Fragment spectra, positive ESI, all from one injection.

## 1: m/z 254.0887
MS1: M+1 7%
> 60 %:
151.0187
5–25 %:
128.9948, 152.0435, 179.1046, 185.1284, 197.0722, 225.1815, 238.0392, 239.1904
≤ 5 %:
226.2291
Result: Tentative composition C16H13O3+. What was isolated is the M+1 isotope of that ion. (p = 0.59). RT = 73.5 min Collision energy 35.

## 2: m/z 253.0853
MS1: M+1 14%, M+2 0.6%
> 60 %:
151.0543 [C12H7+ (loss of C4H6O3)]
5–25 %:
129.0042, 151.9625, 197.2328, 225.1313, 238.0500
≤ 5 %:
166.0485, 167.0265, 179.1132, 210.2313, 226.1541, 250.8864
Result: Tentative composition C16H13O3+. This scan alone may not settle the call. (p = 0.72). RT = 73.3 min Collision energy 35.

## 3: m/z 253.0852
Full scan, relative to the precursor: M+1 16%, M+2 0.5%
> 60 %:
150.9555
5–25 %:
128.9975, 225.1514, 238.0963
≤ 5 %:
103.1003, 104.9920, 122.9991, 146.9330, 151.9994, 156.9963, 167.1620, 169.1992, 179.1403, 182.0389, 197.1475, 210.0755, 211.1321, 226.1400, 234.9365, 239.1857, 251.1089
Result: Tentative composition C16H13O3+. This scan alone may not settle the call. Much of the strong signal is not assigned to this ion. RT = 73.2 min Collision energy 35.

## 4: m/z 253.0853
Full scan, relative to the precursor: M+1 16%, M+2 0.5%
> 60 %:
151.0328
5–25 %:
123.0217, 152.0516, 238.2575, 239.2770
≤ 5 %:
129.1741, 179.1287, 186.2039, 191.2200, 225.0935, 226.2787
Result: Tentative formulas, best first: C8H17N2O5S+ (score 0.11, explains 36%). RT = 73.1 min Collision energy 35.

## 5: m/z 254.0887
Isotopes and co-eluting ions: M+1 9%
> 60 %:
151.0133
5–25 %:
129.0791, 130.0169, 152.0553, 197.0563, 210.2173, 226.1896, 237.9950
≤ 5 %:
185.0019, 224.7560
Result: Not annotated. RT = 73.3 min Collision energy 35.

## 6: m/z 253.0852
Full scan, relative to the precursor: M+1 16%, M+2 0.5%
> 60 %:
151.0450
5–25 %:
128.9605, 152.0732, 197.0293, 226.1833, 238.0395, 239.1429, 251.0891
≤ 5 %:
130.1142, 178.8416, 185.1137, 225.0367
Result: Tentative composition C16H13O3+. This scan alone may not settle the call. RT = 73.3 min Collision energy 35.

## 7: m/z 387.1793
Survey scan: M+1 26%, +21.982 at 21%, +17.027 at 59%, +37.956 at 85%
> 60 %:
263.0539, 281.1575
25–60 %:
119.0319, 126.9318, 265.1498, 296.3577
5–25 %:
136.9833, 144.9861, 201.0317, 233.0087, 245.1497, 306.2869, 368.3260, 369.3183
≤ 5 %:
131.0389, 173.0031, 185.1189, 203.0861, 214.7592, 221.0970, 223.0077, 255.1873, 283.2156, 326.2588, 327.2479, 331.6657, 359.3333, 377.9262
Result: Tentative composition C22H27O6+. Much of the strong signal is not assigned to this ion. RT = 72.7 min Collision energy 35.

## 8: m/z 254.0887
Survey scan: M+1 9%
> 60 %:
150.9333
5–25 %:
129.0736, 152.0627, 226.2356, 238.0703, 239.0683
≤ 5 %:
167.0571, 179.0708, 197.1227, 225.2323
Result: Tentative composition C16H13O3+. What was isolated is the M+1 isotope of that ion. RT = 73.4 min Collision energy 35.

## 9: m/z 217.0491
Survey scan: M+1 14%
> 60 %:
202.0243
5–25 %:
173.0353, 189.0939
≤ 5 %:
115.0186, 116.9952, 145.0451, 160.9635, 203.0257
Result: Tentative formulas, best first: C8H10KN4O+ (score 0.12, explains 60%). RT = 72.0 min Collision energy 35.

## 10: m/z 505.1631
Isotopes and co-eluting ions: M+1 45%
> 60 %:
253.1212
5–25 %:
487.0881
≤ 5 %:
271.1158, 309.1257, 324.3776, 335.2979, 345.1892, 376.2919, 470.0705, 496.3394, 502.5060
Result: Tentative formulas, best first: C24H29N2O8S+ (score 0.23, explains 57%). RT = 73.2 min Collision energy 35.

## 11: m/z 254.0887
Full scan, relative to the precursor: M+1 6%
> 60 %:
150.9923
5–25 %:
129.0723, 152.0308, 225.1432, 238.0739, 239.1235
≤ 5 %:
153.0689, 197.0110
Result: Tentative composition C16H13O3+. What was isolated is the M+1 isotope of that ion. RT = 73.4 min Collision energy 35.

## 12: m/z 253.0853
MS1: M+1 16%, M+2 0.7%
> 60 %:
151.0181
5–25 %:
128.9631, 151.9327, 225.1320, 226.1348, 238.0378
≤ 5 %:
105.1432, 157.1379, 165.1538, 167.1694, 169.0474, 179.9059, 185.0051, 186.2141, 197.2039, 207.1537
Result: Tentative formulas, best first: C16H13O3+ (score 0.28, explains 26%). RT = 73.0 min Collision energy 35.

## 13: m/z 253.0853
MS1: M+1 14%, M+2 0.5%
> 60 %:
151.0400 [C8H7O3+ (loss of C8H6)]
25–60 %:
253.0837 [precursor]
5–25 %:
129.0901, 152.0597, 197.1165, 225.0909 [C15H13O2+ (loss of CO)], 238.1115
≤ 5 %:
103.0297, 107.0493, 114.9613, 140.9202, 144.9407, 147.1515, 166.9974, 169.0454, 182.0719, 207.0351, 209.9980, 235.2430, 239.0270
Result: Tentative composition C16H13O3+. (p = 0.63). RT = 73.1 min Collision energy 35.
Possible structures for C16H14O4 [M+H-H2O]+ (probability): 2-(4-hydroxyphenyl)-3-methoxy-2,3-dihydrochromen-4-one, COC1C(=O)c2ccccc2OC1c1ccc(O)cc1, p=30%; other, p=70%

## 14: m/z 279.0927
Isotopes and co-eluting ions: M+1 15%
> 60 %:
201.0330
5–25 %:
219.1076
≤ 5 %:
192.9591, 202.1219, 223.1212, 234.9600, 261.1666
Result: Tentative formulas, best first: C10H20N2O3PS+ (score 0.61, explains 69%). Top candidate: [M+H]+ of C10H19N2O3PS. RT = 72.1 min Collision energy 35.

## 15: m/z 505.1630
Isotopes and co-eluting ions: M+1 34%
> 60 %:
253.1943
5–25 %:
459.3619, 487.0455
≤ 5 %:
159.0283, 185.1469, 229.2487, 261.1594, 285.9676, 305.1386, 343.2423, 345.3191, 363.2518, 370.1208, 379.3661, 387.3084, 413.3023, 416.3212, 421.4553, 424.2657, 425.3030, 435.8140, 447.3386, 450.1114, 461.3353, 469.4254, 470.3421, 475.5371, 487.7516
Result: Tentative formulas, best first: C25H30O9P+ (score 0.13, explains 32%); C32H25O6+ (score 0.10, explains 32%). RT = 73.3 min Collision energy 35.

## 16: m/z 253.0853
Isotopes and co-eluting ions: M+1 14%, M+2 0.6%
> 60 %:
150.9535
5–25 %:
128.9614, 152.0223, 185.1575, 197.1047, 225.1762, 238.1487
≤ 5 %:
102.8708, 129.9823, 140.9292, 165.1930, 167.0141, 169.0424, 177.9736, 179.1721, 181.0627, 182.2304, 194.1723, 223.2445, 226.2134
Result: Tentative composition C16H13O3+. This scan alone may not settle the call. Much of the strong signal is not assigned to this ion. RT = 73.3 min Collision energy 35.

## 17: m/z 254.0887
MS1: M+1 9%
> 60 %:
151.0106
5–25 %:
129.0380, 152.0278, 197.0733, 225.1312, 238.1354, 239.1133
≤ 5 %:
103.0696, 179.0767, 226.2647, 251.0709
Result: Tentative composition C16H13O3+. What was isolated is the M+1 isotope of that ion. RT = 73.4 min Collision energy 35.

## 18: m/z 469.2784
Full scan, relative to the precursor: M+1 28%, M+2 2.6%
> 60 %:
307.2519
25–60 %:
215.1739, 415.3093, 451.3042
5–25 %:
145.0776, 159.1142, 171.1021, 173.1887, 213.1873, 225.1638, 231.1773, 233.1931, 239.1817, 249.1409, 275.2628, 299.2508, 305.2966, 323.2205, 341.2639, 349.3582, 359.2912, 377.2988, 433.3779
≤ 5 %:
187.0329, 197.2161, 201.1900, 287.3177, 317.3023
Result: Mass differences fit C6H10O4 to 323.2205. By mass alone: 171.1021 C9H15O3+. RT = 72.9 min Collision energy 35.

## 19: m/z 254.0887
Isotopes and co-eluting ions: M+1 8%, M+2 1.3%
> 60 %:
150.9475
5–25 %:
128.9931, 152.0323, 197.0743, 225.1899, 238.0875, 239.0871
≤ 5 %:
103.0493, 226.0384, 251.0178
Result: Tentative composition C16H13O3+. What was isolated is the M+1 isotope of that ion. RT = 73.4 min Collision energy 35.

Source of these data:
Listed for the study as a whole: Petroselinum crispum, blank sample
MS platform: LTQ-FT (Thermo Fisher Scientific)
Run details: organism: Petroselinum crispum; treatment: cultivation shelf grown, 15N labeled; tissue: shoot; cultivar: Paramount
Data set: LC-MS analysis of parsley
